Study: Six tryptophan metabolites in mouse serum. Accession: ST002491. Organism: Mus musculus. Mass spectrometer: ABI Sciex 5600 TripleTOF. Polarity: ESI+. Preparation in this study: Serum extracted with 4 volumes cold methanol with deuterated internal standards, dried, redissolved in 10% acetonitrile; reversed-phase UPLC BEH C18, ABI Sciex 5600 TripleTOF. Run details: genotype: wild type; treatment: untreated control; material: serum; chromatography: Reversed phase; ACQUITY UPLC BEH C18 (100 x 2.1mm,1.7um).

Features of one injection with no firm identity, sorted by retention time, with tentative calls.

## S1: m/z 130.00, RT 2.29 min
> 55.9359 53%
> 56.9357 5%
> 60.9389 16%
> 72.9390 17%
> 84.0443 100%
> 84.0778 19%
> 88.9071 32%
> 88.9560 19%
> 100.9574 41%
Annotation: Reads as inorganic or metal-containing ion. This scan alone may not settle the call. Confidence 0.78.

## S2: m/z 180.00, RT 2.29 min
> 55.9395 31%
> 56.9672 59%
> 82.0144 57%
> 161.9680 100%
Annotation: Reads as inorganic or metal-containing ion. This scan alone may not settle the call. Confidence 0.78.

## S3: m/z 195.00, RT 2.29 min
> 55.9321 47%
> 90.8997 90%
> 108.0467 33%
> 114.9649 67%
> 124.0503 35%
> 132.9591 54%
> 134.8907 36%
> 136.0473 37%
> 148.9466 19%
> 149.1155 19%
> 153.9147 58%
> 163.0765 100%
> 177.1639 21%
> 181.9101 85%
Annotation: Reads as inorganic or metal-containing ion. This scan alone may not settle the call. Confidence 0.78.

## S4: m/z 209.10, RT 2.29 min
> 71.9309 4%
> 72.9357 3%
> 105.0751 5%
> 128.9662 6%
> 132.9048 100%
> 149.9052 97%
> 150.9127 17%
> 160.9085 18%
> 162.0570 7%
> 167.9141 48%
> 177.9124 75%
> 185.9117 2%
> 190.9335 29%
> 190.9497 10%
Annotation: Reads as inorganic or metal-containing ion. Confidence 0.80.

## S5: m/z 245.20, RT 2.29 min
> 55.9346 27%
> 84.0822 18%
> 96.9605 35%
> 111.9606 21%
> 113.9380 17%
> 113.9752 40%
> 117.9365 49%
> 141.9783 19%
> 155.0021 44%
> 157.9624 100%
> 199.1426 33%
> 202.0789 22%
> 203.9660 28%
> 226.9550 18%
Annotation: Reads as inorganic or metal-containing ion. This scan alone may not settle the call. Confidence 0.78.

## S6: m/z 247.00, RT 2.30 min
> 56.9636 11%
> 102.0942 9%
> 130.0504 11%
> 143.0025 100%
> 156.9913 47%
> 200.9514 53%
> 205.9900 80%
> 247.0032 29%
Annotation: Reads as inorganic or metal-containing ion. This scan alone may not settle the call. Confidence 0.78.

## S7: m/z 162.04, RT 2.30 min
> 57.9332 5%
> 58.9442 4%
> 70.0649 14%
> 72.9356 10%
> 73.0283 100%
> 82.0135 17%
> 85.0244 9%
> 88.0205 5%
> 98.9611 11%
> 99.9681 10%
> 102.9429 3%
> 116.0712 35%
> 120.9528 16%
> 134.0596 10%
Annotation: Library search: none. No confident formula.

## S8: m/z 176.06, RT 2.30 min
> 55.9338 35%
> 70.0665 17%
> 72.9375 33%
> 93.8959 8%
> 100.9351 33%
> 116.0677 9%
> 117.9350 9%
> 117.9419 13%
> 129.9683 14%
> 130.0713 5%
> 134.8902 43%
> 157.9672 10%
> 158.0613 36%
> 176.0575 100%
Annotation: Reads as inorganic or metal-containing ion. This scan alone may not settle the call. Confidence 0.78.

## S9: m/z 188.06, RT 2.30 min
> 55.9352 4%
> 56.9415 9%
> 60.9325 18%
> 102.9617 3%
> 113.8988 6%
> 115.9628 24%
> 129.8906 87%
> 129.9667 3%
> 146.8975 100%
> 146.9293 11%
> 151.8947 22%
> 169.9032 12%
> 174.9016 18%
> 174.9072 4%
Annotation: Reads as inorganic or metal-containing ion. Confidence 0.80.

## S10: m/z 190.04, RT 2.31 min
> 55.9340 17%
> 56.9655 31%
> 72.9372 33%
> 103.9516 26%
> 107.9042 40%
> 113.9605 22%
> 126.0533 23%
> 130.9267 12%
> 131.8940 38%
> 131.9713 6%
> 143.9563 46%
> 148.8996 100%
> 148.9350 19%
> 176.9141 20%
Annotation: Reads as inorganic or metal-containing ion. This scan alone may not settle the call. Confidence 0.78.

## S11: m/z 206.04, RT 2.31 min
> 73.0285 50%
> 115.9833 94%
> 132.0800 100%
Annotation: Reads as inorganic or metal-containing ion. This scan alone may not settle the call. Confidence 0.78.

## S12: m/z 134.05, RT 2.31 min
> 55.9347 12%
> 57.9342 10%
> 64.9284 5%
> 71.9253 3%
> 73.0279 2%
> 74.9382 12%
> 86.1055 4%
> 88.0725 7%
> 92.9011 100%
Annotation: Reads as inorganic or metal-containing ion. Confidence 0.80.

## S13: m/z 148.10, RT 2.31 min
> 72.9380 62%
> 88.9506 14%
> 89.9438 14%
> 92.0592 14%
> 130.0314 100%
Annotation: Reads as inorganic or metal-containing ion. This scan alone may not settle the call. Confidence 0.78.

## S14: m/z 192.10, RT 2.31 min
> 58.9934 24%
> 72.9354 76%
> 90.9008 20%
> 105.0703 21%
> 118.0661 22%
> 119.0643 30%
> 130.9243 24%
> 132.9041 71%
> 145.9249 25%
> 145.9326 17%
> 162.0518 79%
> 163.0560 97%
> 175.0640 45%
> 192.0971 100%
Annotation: Reads as inorganic or metal-containing ion. This scan alone may not settle the call. Confidence 0.78. The spectrum may be mixed.

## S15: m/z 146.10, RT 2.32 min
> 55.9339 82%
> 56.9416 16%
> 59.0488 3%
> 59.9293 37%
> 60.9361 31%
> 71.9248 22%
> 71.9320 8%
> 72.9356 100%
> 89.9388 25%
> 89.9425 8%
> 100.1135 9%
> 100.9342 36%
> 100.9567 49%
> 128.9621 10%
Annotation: Reads as inorganic or metal-containing ion. Confidence 0.80.

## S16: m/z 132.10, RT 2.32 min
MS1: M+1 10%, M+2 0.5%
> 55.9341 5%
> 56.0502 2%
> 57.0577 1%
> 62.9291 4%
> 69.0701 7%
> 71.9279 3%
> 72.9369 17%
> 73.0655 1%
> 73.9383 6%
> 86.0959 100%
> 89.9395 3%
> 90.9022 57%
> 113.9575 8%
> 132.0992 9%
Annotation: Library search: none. No confident formula.

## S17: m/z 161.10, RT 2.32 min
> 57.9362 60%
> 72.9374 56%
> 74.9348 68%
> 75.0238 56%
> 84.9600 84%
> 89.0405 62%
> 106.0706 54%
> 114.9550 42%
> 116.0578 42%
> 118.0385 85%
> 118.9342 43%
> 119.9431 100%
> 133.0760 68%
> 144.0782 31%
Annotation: Reads as inorganic or metal-containing ion. This scan alone may not settle the call. Confidence 0.78.

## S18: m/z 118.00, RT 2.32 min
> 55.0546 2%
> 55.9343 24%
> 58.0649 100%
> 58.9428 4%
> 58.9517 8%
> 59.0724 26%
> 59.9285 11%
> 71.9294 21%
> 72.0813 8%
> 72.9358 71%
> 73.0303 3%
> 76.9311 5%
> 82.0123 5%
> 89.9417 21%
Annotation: Reads as inorganic or metal-containing ion. Confidence 0.80.

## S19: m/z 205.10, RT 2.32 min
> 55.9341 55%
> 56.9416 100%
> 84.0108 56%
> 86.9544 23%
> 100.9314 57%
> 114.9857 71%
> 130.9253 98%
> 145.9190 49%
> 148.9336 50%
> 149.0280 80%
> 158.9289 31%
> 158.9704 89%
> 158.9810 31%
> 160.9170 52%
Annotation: Reads as inorganic or metal-containing ion. This scan alone may not settle the call. Confidence 0.78.

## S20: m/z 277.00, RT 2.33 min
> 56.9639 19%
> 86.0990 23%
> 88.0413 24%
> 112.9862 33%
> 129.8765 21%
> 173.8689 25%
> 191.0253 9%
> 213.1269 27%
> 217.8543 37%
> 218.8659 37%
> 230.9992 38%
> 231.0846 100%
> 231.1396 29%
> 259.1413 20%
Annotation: Reads as inorganic or metal-containing ion. This scan alone may not settle the call. Confidence 0.78.

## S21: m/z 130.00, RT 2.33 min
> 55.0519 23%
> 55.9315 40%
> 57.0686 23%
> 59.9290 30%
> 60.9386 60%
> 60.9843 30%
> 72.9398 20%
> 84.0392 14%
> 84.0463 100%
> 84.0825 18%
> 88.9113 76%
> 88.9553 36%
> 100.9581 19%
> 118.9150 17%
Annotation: Reads as inorganic or metal-containing ion. This scan alone may not settle the call. Confidence 0.78.

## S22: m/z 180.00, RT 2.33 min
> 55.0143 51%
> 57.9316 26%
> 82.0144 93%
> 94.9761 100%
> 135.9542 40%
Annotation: Reads as inorganic or metal-containing ion. This scan alone may not settle the call. Confidence 0.78.

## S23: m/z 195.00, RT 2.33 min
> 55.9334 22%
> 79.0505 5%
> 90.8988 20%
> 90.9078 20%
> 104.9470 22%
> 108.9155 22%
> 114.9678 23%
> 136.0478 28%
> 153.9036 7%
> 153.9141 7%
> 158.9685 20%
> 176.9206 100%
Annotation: Reads as inorganic or metal-containing ion. This scan alone may not settle the call. Confidence 0.78.

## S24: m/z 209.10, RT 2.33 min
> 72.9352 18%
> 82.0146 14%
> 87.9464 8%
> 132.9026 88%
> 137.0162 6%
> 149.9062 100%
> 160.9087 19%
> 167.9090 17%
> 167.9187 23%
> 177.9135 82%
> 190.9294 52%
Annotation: Reads as inorganic or metal-containing ion. Confidence 0.80.

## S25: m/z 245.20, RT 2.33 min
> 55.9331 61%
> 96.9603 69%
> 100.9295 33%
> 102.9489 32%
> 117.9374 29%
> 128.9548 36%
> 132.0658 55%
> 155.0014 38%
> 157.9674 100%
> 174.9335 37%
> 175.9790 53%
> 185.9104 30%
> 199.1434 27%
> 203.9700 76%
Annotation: Reads as inorganic or metal-containing ion. This scan alone may not settle the call. Confidence 0.78.

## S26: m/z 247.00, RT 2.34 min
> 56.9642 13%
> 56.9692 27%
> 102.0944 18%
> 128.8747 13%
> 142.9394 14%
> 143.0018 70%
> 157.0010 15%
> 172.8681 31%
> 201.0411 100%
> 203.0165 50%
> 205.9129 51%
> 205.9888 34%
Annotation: Reads as inorganic or metal-containing ion. This scan alone may not settle the call. Confidence 0.78.

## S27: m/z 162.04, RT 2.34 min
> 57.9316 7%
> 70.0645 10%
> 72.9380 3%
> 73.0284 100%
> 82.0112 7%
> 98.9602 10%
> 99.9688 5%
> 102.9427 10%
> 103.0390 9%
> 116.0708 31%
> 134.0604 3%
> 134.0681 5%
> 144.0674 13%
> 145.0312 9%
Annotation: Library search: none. No confident formula.

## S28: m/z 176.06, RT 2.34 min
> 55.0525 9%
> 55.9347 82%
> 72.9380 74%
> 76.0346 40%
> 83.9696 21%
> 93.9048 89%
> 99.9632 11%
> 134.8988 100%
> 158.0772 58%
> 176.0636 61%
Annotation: Reads as inorganic or metal-containing ion. This scan alone may not settle the call. Confidence 0.78.

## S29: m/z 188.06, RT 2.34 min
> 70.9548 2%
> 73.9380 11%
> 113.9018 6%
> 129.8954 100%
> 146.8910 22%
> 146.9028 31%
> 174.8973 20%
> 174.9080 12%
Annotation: Reads as inorganic or metal-containing ion. Confidence 0.80.
